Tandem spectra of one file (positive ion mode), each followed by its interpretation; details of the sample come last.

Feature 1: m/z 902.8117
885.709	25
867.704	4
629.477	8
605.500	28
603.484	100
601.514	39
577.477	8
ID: Tentative composition C57H108NO6+. A better scan would help confirm this. Estimated probability 0.77. Observed at 28.1 min.
Annotated peaks: 605.500: C37H67NO5+•; 603.484: C37H65NO5+•

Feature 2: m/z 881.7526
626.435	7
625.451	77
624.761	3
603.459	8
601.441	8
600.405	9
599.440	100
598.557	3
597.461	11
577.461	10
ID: Composition C55H102NaO6+; not identified further. A better scan would help confirm this. Observed at 28.1 min.

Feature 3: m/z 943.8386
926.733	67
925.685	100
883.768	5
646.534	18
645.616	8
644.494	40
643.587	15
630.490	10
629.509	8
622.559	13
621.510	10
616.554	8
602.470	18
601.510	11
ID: Tentative composition C59H111N2O6+. Another ion of the same compound would help confirm this. Much of the strong signal is not assigned to this ion. Observed at 28.1 min.

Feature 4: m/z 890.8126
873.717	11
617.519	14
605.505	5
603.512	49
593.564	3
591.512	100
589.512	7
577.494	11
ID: Composition C56H108NO6+; not identified further. Much of the strong signal is not assigned to this ion. Observed at 28.1 min.

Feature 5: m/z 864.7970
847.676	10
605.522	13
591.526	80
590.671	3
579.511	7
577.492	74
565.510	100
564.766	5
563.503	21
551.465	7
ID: Tentative composition C54H106NO6+. A better scan would help confirm this. Observed at 28.1 min.

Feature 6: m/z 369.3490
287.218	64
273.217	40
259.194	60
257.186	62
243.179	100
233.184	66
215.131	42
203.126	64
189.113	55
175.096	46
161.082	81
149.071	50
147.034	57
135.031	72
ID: Composition C27H45+; not identified further. A better scan would help confirm this. Much of the strong signal is not assigned to this ion. Observed at 28.2 min.

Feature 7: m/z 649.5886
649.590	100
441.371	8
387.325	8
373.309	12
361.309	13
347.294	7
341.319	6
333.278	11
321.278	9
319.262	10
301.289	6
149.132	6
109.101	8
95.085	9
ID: A weak lead: CE 18:2, C45H76O2, [M+H]+. Estimated probability 0.51. Observed at 28.2 min.
Annotated peaks: 649.590: C45H77O2+ (precursor); 441.371: C30H49O2+; 387.325: C26H43O2+; 373.309: C25H41O2+; 361.309: C24H41O2+; 347.294: C23H39O2+; 341.319: C25H41+; 333.278: C22H37O2+; 321.278: C21H37O2+; 319.262: C21H35O2+; 301.289: C22H37+; 149.132: C11H17+; 109.101: C8H13+; 95.085: C7H11+

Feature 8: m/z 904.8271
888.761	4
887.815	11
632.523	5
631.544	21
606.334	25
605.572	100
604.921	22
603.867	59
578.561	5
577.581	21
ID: Tentative composition C57H110NO6+. Observed at 28.3 min.

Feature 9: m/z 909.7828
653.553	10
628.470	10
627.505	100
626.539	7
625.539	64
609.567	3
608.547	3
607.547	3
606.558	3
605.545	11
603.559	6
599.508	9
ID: Composition C57H106NaO6+; not identified further. A better scan would help confirm this. Observed at 28.3 min.

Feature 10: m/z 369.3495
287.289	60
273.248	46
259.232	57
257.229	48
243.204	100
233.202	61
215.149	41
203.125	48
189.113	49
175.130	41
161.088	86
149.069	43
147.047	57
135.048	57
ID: Composition C27H45+; not identified further. A better scan would help confirm this. Much of the strong signal is not assigned to this ion. Observed at 28.3 min.

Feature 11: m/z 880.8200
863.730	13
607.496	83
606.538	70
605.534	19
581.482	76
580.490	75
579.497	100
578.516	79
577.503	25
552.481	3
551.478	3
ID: Tentative composition C55H108NO6+. The selected precursor is its M+2 isotope peak. Observed at 28.3 min.

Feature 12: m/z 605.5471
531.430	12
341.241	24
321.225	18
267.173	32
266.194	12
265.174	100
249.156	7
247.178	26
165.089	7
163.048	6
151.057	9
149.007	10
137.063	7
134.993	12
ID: Composition C39H73O4+; not identified further. A better scan would help confirm this. Observed at 28.4 min.

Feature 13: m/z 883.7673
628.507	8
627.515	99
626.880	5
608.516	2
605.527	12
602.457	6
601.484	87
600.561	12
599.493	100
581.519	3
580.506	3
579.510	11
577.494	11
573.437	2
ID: Composition C55H104NaO6+; not identified further. A better scan would help confirm this. Observed at 28.4 min.

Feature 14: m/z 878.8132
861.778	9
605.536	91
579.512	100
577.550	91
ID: Tentative composition C55H108NO6+. Observed at 28.4 min.

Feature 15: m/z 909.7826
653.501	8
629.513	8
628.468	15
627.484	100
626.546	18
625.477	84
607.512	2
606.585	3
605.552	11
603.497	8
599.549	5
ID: Composition C57H106NaO6+; not identified further. Likely class: Glycerolipids. A better scan would help confirm this. Estimated probability 0.94. Observed at 28.4 min.
Annotated peaks: 628.468: C37H65NaO6+•; 625.477: C38H66NaO5+

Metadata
Species: Homo sapiens
Instrument: LTQ Velos ETD
Run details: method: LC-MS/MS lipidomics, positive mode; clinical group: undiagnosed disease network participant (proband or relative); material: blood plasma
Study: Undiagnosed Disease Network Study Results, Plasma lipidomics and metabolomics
